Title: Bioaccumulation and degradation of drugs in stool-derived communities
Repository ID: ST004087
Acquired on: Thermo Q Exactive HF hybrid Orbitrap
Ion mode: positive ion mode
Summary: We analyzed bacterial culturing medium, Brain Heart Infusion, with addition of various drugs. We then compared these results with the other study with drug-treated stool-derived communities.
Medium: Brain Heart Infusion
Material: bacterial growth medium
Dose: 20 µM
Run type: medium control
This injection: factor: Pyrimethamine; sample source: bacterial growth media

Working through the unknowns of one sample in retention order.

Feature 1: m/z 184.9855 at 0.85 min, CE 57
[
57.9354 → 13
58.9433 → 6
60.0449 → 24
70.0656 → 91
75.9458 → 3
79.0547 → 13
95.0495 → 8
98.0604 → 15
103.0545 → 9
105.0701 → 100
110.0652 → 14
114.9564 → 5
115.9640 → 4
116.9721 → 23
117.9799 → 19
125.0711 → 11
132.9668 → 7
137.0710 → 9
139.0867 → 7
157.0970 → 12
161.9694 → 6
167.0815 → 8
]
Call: Likely inorganic or metal-containing ion. This scan alone may not settle the call. The spectrum may be mixed.

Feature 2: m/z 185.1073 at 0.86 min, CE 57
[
57.9353 → 7
58.9432 → 4
60.0449 → 18
70.0656 → 70 C4H8N+ (C8H5N lost)
79.0547 → 13 C6H7+ (C6H6N2 lost)
95.0495 → 8
98.0603 → 11
103.0545 → 9 C8H7+ (C4H6N2 lost)
105.0456 → 3
105.0701 → 100 C8H9+ (C4H4N2 lost)
110.0652 → 8
114.9565 → 3
116.9720 → 15
117.9799 → 10
125.0710 → 7
132.9670 → 4
137.0710 → 5
139.0866 → 5
157.0971 → 10
161.9695 → 4
167.0814 → 6
185.1078 → 9 precursor
]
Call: [M]+ of C12H13N2; a weak lead is 1-[(3-methylphenyl)methyl]pyrazin-1-ium, Cc1cccc(C[n+]2ccncc2)c1 or something close to it. The spectrum may be mixed.
Possible structures for C12H13N2 [M]+ (probability): 1-[(3-methylphenyl)methyl]pyrazin-1-ium, Cc1cccc(C[n+]2ccncc2)c1 0.43; 1-[(4-methylphenyl)methyl]pyrazin-1-ium, Cc1ccc(C[n+]2ccncc2)cc1 0.14; 1-[(2-methylphenyl)methyl]pyrazin-1-ium, Cc1ccccc1C[n+]1ccncc1 0.07; 1-(2-phenylethyl)pyrazin-1-ium, c1ccc(CC[n+]2ccncc2)cc1 0.04; none of these 0.32

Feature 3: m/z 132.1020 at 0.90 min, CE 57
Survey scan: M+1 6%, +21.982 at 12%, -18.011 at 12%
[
69.0703 → 8 C5H9+ (CH5NO2 lost)
86.0968 → 100 C5H12N+ (CH2O2 lost)
132.1021 → 2 precursor
]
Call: Composition C6H14NO2+; not identified further. Class: Carboxylic acids and derivatives. Possibly formed in the source.

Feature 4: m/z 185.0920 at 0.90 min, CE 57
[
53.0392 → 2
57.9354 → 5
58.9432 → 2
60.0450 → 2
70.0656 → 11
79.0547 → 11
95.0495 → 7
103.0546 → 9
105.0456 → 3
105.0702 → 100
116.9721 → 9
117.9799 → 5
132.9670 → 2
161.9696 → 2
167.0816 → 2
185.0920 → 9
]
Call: Composition C8H13N2O3+; not identified further. The spectrum may be mixed.

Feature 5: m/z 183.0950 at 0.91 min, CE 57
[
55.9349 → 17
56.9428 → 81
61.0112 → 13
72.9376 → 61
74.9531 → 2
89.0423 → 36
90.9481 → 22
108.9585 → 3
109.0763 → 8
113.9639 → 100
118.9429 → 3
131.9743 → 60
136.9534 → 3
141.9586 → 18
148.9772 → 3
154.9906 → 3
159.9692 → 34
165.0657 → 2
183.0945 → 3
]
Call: Likely inorganic or metal-containing ion. The spectrum may be mixed.

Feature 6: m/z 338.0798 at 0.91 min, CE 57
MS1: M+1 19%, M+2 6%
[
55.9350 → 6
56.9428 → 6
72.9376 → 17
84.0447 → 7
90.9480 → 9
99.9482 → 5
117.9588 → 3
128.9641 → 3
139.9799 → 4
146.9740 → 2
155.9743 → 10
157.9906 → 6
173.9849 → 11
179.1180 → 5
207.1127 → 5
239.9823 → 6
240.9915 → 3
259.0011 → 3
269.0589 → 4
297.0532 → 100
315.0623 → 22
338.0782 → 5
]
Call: Reads as iron adduct ion (FeC13H20N3O4+).

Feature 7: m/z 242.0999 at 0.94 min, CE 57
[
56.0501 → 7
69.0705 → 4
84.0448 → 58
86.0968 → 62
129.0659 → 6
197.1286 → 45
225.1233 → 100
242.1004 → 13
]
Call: Composition C9H17NNaO5+; not identified further. This ion alone may not settle the call. Much of the strong signal is not assigned to this ion. The spectrum may be mixed.

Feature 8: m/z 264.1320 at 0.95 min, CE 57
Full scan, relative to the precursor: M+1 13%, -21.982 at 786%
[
66.0305 → 1
66.0347 → 1 C4H4N+ (C7H15N2NaO3 lost)
91.0548 → 1 C7H7+ (C4H12N3NaO3 lost)
247.0995 → 1
264.1319 → 100 precursor
]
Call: [M+Na]+ of C11H19N3O3; a weak lead is CC(C)CC1NC(=O)C(CCC(N)=O)NC1=O or something close to it. Class: Carboxylic acids and derivatives. This ion alone may not settle the call.

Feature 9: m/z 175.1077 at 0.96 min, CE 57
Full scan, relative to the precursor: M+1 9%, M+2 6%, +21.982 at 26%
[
69.0704 → 5 C5H9+ (C2H6N2O3 lost)
70.0657 → 4
86.0969 → 100 C5H12N+ (C2H3NO3 lost)
91.0547 → 4
129.1024 → 11 C6H13N2O+ (CH2O2 lost)
132.1021 → 22 C6H14NO2+ (HNCO lost)
]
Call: [M+H]+ of C7H14N2O3; a weak lead is 2-(carbamoylamino)-3-methylpentanoic acid, CCC(C)C(NC(N)=O)C(=O)O or something close to it. Class: Carboxylic acids and derivatives.
Possible structures for C7H14N2O3 [M+H]+ (probability): 2-(carbamoylamino)-3-methylpentanoic acid, CCC(C)C(NC(N)=O)C(=O)O 0.40; CC(C)CC(NC(N)=O)C(=O)O 0.04; none of these 0.56

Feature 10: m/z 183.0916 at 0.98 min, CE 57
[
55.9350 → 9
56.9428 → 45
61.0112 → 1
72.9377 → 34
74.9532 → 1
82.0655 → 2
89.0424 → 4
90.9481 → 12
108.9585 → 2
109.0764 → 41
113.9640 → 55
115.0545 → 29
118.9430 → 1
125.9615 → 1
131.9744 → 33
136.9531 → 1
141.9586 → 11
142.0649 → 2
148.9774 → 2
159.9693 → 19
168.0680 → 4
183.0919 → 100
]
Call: Tentative composition C12H11N2+. Much of the strong signal is not assigned to this ion. The spectrum may be mixed.

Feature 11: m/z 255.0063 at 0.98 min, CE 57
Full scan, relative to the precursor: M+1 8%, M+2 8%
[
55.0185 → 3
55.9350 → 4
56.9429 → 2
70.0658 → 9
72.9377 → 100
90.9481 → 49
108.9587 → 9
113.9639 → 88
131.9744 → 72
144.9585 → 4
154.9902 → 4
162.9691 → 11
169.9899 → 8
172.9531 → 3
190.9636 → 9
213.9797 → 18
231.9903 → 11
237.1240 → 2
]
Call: Likely inorganic or metal-containing ion.

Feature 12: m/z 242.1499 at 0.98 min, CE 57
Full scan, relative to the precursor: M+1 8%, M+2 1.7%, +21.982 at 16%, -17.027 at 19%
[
56.0501 → 8 C3H6N+ (C8H14N2O3 lost)
69.0704 → 6 C5H9+ (C6H11N3O3 lost)
84.0448 → 79 C4H6NO+ (C7H14N2O2 lost)
86.0969 → 89 C5H12N+ (C6H8N2O3 lost)
129.0659 → 9 C5H9N2O2+ (C6H11NO lost)
141.0660 → 3
169.1339 → 2
197.1286 → 47 C10H17N2O2+ (CH3NO lost)
225.1234 → 100 C11H17N2O3+ (NH3 lost)
242.1486 → 6 precursor
]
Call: [M+H]+ of C11H19N3O3; a weak lead is CC(C)CC1NC(=O)C(CCC(N)=O)NC1=O or something close to it. Class: Carboxylic acids and derivatives.
Possible structures for C11H19N3O3 [M+H]+ (probability): CC(C)CC1NC(=O)C(CCC(N)=O)NC1=O 0.64; 3-(5-butan-2-yl-3,6-dioxopiperazin-2-yl)propanamide, CCC(C)C1NC(=O)C(CCC(N)=O)NC1=O (in silico) 0.03; none of these 0.33

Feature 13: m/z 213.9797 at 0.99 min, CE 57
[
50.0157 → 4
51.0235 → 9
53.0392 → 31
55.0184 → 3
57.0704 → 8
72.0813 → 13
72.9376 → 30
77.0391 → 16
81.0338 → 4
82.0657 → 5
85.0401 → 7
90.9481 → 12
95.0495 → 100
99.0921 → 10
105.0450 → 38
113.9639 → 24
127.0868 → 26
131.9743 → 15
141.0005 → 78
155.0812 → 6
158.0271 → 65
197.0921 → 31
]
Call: Not annotated. The spectrum may be mixed.

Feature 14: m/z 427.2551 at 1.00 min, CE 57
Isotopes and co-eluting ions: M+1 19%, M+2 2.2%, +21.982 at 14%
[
70.0292 → 3
70.0657 → 100 C4H8N+
72.0449 → 8 C3H6NO+
83.0609 → 8 C4H7N2+
86.0968 → 15 C5H12N+
127.0869 → 11 C6H11N2O+
128.1071 → 26 C7H14NO+
139.1231 → 12 C8H15N2+
155.0816 → 10 C7H11N2O2+
157.1338 → 3
167.1179 → 7 C9H15N2O+
185.1280 → 5 C9H17N2O2+
195.1129 → 41 C10H15N2O2+
213.1232 → 13 C10H17N2O3+
215.1392 → 55 C10H19N2O3+
272.1606 → 25 C12H22N3O4+ (C8H13NO2 lost)
292.1668 → 3
310.1758 → 4
314.1716 → 4 C14H24N3O5+ (C6H11NO lost)
381.2524 → 3
409.2452 → 8 C20H33N4O5+ (H2O lost)
427.2556 → 5 precursor
]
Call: Ion C20H35N4O6+, likely [M+H]+ of C20H34N4O6; structure open. Class: Polypeptides.
Possible structures for C20H34N4O6 [M+H]+ (probability): CC(=O)NC(CC(C)C)C(=O)NCC(=O)N1CCCC1C(=O)NC(C(=O)O)C(C)C (in silico) 0.12; none of these 0.88

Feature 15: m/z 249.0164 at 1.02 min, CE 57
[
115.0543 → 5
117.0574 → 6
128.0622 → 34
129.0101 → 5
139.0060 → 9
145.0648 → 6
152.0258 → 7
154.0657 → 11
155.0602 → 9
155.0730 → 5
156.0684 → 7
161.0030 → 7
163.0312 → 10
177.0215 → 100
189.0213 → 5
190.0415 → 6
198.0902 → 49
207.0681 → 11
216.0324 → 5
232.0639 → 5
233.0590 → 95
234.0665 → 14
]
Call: Unknown. The spectrum may be mixed.
